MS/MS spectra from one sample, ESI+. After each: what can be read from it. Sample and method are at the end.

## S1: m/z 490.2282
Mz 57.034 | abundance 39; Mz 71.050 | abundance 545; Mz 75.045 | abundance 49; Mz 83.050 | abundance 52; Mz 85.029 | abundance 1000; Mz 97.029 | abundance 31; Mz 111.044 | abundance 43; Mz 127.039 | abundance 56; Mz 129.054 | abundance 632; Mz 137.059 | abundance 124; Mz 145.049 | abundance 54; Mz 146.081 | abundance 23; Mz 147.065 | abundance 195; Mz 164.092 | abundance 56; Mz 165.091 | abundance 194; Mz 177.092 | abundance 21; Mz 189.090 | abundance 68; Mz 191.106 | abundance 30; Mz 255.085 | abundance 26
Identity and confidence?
Tentatively Eugenol rutinoside, C=CCc1ccc(OC2OC(COC3OC(C)C(O)C(O)C3O)C(O)C(O)C2O)c(OC)c1 or a related isomer (C22H32O11, [M+NH4]+). Elutes at 4.9 min.
Structure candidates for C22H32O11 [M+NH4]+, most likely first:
  Eugenol rutinoside, C=CCc1ccc(OC2OC(COC3OC(C)C(O)C(O)C3O)C(O)C(O)C2O)c(OC)c1 (0.35)
  not listed (0.65)

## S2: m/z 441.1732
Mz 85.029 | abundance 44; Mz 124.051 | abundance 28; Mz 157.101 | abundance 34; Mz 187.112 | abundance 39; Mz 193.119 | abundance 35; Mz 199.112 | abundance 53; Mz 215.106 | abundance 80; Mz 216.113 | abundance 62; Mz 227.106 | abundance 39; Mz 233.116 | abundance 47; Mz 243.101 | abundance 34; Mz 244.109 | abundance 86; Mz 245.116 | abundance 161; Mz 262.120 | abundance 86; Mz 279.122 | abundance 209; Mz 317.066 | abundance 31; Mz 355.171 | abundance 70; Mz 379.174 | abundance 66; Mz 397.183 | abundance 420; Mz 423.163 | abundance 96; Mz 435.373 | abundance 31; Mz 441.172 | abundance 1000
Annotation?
Losses from the precursor: H2O to 423.163, CO2 to 397.183. Ion C19H30NaO10+, likely [M+Na]+ of C19H30O10; structure open. A better scan would help confirm this. Elutes at 4.8 min.
Structure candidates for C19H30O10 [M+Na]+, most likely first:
  CC(C)C1=CC(OC2OC(COC(=O)CC(=O)O)C(O)C(O)C2O)C(C)(O)CC1 (0.14)
  C=CC(C)(O)CCC=C(C)COC1OC(COC(=O)CC(=O)O)C(O)C(O)C1O (in silico) (0.04)
  not listed (0.82)

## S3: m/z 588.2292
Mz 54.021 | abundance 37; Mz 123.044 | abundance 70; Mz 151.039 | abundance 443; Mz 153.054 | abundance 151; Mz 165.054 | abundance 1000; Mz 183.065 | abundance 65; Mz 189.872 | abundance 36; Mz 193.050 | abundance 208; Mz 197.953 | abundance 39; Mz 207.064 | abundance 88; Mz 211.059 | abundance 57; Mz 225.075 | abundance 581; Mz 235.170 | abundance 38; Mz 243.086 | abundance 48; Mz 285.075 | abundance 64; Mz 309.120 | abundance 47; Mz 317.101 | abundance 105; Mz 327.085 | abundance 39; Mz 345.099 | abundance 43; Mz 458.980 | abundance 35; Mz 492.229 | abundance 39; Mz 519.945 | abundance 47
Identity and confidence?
Tentatively 2''-Methoxy-(S)-oleuropein, CC=C1C(OC2OC(CO)C(O)C(O)C2O)OC=C(C(=O)OC)C1CC(=O)OCC(OC)c1ccc(O)c(O)c1 or a related isomer (C26H34O14, [M+NH4]+). Likely class: Prenol lipids. Elutes at 5.0 min.
Structure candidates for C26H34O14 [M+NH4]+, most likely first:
  2''-Methoxy-(S)-oleuropein, CC=C1C(OC2OC(CO)C(O)C(O)C2O)OC=C(C(=O)OC)C1CC(=O)OCC(OC)c1ccc(O)c(O)c1 (0.41)
  not listed (0.59)

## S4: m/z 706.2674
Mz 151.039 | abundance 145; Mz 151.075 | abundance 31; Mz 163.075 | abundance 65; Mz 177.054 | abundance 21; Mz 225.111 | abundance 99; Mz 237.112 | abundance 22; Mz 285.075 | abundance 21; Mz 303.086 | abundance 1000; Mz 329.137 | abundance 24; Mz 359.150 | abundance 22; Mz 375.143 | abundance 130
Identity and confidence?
Tentative composition C32H45NNaO15+. Another ion of the same compound would help confirm this. Elutes at 4.6 min.

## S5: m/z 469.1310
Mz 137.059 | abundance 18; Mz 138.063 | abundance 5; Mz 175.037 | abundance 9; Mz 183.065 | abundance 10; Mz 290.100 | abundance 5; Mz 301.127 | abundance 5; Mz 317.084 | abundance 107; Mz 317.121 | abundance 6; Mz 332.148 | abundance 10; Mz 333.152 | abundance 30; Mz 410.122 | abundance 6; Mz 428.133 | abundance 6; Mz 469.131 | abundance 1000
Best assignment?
Tentative composition C19H26NaO12+. Elutes at 4.1 min.
Structure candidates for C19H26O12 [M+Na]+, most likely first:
  Gaultherin, COC(=O)c1ccccc1OC1OC(COC2OCC(O)C(O)C2O)C(O)C(O)C1O (0.08)
  Bungeiside D, CC(=O)c1ccc(OC2OC(COC3OCC(O)C(O)C3O)C(O)C(O)C2O)cc1O (0.06)
  not listed (0.86)

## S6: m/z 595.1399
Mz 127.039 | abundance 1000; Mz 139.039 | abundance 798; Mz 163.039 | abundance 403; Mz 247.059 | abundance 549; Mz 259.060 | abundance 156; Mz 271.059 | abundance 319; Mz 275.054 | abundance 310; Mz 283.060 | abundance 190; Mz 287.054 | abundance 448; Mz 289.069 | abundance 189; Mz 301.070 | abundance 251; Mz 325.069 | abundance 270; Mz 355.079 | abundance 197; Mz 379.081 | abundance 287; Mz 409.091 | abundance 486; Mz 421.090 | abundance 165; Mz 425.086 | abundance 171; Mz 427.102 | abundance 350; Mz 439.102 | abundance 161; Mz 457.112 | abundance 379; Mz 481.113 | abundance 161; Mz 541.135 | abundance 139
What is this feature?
Small ions: 139.039 C7H7O3+, 127.039 C6H7O3+. Tentative formulas, best first: C28H28NaO13+ (score 0.19, explains 100%). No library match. Elutes at 3.8 min.

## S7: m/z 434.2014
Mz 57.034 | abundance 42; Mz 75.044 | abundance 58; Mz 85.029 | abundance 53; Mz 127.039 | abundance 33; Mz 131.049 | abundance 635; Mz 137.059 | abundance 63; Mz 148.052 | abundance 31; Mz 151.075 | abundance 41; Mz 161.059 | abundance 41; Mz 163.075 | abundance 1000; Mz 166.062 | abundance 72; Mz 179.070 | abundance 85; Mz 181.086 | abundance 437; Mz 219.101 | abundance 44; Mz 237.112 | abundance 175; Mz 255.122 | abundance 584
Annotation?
Tentatively COc1cc(C=CCO)ccc1OC(CO)COC1OC(CO)C(O)C(O)C1O or a related isomer (C19H28O10, [M+NH4]+). Elutes at 3.6 min.
Structure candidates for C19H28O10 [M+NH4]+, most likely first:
  COc1cc(C=CCO)ccc1OC(CO)COC1OC(CO)C(O)C(O)C1O (0.28)
  COc1cc(C=CCOC(CO)COC2OC(CO)C(O)C(O)C2O)ccc1O (0.13)
  not listed (0.59)

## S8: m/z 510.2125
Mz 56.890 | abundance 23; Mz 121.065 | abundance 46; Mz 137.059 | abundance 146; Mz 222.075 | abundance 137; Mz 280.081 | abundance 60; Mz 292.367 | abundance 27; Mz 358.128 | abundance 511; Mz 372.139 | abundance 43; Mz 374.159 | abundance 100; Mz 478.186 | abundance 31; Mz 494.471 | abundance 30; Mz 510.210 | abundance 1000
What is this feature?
Small ions: 121.065 C8H9O+. Tentative formulas, best first: C28H32NO8+ (score 0.46, explains 78%). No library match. Elutes at 4.8 min.

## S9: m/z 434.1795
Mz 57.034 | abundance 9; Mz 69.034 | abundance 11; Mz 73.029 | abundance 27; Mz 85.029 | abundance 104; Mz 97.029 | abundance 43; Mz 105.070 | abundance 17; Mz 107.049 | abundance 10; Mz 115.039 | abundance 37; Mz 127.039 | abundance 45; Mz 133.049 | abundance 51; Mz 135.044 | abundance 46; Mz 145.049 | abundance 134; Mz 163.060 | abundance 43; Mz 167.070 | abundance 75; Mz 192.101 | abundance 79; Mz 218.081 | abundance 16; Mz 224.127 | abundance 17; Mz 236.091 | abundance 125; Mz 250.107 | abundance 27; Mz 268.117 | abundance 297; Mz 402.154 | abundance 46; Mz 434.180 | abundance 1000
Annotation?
Losses from the precursor: CH4O to 402.154. Tentative composition C22H28NO8+. Elutes at 4.2 min.

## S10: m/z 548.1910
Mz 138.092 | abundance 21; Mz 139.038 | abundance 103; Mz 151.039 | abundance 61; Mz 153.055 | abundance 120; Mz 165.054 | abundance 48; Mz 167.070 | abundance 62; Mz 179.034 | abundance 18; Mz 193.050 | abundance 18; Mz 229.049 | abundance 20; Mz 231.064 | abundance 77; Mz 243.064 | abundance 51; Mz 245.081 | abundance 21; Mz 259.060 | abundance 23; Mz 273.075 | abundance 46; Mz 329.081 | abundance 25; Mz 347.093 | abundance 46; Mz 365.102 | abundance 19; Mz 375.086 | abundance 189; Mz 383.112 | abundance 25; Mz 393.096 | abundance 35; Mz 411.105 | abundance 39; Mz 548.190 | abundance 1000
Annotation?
Tentative composition C30H30NO9+. Elutes at 4.6 min.

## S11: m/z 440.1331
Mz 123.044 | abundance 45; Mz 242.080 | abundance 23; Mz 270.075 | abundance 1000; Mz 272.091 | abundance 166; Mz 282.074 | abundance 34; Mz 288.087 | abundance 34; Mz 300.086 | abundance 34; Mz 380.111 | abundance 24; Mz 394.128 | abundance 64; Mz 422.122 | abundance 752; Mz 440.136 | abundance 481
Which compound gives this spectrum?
Losses from the precursor: H2O to 422.122. Ion C23H22NO8+, likely [M+H]+ of C23H21NO8; structure open. Elutes at 4.0 min.

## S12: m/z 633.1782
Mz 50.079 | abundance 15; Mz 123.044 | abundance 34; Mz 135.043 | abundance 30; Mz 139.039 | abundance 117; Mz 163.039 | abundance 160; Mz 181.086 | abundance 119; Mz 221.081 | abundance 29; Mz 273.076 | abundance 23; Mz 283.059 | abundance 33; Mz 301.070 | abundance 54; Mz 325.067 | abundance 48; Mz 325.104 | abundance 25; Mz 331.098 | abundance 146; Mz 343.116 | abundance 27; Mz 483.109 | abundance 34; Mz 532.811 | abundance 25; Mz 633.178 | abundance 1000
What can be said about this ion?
Likely Neohesperidin, COc1ccc(C2CC(=O)c3c(O)cc(OC4OC(CO)C(O)C(O)C4OC4OC(C)C(O)C(O)C4O)cc3O2)cc1O or a close isomer (C28H34O15, [M+Na]+). Likely class: Flavonoids. Elutes at 4.8 min.
Structure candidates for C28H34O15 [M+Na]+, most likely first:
  Hesperidin, COc1ccc(C2CC(=O)c3c(O)cc(OC4OC(COC5OC(C)C(O)C(O)C5O)C(O)C(O)C4O)cc3O2)cc1O (0.30)
  Clematin, COc1cc(C2CC(=O)c3c(O)cc(OC4OC(COC5OC(C)C(O)C(O)C5O)C(O)C(O)C4O)cc3O2)ccc1O (0.03)
  COc1cc(C2CC(=O)c3c(O)cc(OC4OC(CO)C(O)C(O)C4OC4OC(C)C(O)C(O)C4O)cc3O2)ccc1O (0.03)
  Neohesperidin, COc1ccc(C2CC(=O)c3c(O)cc(OC4OC(CO)C(O)C(O)C4OC4OC(C)C(O)C(O)C4O)cc3O2)cc1O (0.03)
  COc1cc(O)cc(C2CC(=O)c3c(O)cc(OC4OC(CO)C(O)C(O)C4OC4OC(C)C(O)C(O)C4O)cc3O2)c1 (0.03)
  not listed (0.58)

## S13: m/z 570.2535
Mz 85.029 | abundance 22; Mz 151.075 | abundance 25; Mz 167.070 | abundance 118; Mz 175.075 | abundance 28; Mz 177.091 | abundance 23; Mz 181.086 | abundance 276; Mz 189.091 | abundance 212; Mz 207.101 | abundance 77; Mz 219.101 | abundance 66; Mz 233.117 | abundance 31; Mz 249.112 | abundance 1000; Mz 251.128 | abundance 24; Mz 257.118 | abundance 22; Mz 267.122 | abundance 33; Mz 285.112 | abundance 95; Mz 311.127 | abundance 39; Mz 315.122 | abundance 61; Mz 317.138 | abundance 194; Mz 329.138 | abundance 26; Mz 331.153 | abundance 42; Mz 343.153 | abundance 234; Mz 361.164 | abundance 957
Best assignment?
Tentatively COc1cc(C2Oc3c(OC)cc(CCCO)cc3C2COC2OC(CO)C(O)C(O)C2O)cc(OC)c1O or a related isomer (C27H36O12, [M+NH4]+). Likely class: 2-arylbenzofuran flavonoids. Elutes at 4.4 min.

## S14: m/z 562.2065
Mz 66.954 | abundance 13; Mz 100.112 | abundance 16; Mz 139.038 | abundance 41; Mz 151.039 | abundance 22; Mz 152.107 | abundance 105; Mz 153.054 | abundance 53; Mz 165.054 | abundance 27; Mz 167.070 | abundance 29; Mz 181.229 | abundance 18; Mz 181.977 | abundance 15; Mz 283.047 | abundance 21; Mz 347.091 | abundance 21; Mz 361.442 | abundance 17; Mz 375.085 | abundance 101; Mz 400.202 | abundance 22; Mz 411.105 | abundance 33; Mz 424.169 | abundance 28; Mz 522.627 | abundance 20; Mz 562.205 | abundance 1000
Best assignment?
Small ions: 152.107 C9H14NO+, 139.038 C7H7O3+, 100.112 C6H14N+. Formula: undetermined. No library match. Elutes at 4.8 min.

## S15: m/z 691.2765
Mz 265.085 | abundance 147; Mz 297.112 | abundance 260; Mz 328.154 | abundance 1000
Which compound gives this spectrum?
Tentative formulas, best first: C26H47N2O19+ (score 0.23, explains 82%). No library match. Elutes at 3.8 min.

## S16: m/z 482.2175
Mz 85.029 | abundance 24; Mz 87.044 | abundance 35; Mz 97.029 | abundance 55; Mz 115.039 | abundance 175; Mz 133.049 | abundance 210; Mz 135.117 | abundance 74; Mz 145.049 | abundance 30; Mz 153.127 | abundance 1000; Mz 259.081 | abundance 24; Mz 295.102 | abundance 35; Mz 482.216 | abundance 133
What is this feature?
Small ions: 153.127 C10H17O+, 133.049 C5H9O4+, 115.039 C5H7O3+. Tentative formulas, best first: C27H32NO7+ (score 0.86, explains 93%); C22H37NNaO7S+ (score 0.09, explains 100%). Top candidate: [M+H]+ of C27H31NO7. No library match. Elutes at 4.5 min.

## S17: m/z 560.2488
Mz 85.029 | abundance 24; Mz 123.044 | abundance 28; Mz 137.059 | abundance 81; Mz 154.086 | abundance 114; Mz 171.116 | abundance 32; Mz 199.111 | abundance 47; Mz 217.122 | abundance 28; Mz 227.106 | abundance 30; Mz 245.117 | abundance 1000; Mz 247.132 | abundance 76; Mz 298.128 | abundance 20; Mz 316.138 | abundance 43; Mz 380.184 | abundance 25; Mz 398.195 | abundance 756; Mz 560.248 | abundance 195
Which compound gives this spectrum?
Losses from the precursor: C6H10O5 to 398.195. Ion C29H38NO10+, likely [M+H]+ of C29H37NO10; structure open. Elutes at 4.9 min.

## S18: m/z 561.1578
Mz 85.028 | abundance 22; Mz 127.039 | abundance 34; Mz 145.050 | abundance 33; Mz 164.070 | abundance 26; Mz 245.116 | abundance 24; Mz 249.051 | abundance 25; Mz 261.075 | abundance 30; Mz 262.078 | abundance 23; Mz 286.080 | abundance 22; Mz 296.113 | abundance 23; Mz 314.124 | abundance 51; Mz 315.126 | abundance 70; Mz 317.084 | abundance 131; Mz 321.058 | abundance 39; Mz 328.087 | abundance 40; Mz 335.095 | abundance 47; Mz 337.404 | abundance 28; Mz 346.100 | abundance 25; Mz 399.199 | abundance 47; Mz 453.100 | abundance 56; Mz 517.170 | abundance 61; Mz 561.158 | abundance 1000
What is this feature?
Tentative composition C25H30NaO13+. A better scan would help confirm this. Elutes at 4.9 min.

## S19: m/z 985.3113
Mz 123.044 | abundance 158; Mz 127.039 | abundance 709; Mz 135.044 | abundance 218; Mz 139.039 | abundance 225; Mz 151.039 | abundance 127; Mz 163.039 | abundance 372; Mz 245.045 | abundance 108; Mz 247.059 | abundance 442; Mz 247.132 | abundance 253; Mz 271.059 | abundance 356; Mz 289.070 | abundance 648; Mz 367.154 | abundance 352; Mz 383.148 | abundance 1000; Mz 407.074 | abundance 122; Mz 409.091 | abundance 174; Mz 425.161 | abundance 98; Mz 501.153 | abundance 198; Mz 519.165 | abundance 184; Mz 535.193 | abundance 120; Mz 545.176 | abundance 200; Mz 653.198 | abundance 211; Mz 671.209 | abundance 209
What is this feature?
Small ions: 139.039 C7H7O3+, 127.039 C6H7O3+, 123.044 C7H7O2+. Formula: undetermined. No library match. Elutes at 4.8 min.

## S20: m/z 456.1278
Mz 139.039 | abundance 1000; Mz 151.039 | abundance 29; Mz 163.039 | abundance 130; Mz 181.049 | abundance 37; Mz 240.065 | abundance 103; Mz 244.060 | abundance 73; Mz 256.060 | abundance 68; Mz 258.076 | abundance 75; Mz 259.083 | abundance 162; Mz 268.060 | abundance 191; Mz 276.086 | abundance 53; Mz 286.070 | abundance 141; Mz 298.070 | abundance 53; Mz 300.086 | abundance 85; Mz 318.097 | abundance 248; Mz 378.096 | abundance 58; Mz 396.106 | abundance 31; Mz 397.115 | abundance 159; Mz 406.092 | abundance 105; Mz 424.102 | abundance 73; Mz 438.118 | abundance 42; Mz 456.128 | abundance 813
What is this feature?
Tentative composition C23H22NO9+. Elutes at 3.4 min.

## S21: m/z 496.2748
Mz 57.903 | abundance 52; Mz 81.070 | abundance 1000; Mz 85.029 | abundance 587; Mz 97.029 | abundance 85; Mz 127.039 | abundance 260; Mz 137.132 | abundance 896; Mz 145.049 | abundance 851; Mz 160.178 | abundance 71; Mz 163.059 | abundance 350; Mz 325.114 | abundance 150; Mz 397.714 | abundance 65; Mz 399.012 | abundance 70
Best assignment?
Tentatively Jasminoside N, CC(C)=CCCC(C)=CCOC1OC(COC2OC(CO)C(O)C(O)C2O)C(O)C(O)C1O or a related isomer (C22H38O11, [M+NH4]+). Likely class: Prenol lipids. Elutes at 4.9 min.
Structure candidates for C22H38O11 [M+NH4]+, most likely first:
  Jasminoside N, CC(C)=CCCC(C)=CCOC1OC(COC2OC(CO)C(O)C(O)C2O)C(O)C(O)C1O (0.12)
  C=CC(C)(CCC=C(C)C)OC1OC(CO)C(OC2OC(CO)C(O)C(O)C2O)C(O)C1O (0.09)
  CC(C)=CCCC(C)=CCOC1OC(CO)C(OC2OC(CO)C(O)C(O)C2O)C(O)C1O (0.06)
  C=CC(C)(CCC=C(C)C)OC1OC(COC2OC(CO)C(O)C(O)C2O)C(O)C(O)C1O (in silico) (0.03)
  not listed (0.70)

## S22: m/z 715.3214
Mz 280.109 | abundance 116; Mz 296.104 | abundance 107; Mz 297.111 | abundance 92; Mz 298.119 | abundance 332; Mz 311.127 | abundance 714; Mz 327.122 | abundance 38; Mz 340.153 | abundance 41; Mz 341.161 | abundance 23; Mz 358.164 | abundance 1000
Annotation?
Possibly a dimer of the ion at 358.164. Tentative formulas, best first: C40H47N2O10+ (score 0.19, explains 100%). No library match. Elutes at 4.7 min.

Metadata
Source: Neolitsea sericea
Instrument: Orbitrap Fusion
Study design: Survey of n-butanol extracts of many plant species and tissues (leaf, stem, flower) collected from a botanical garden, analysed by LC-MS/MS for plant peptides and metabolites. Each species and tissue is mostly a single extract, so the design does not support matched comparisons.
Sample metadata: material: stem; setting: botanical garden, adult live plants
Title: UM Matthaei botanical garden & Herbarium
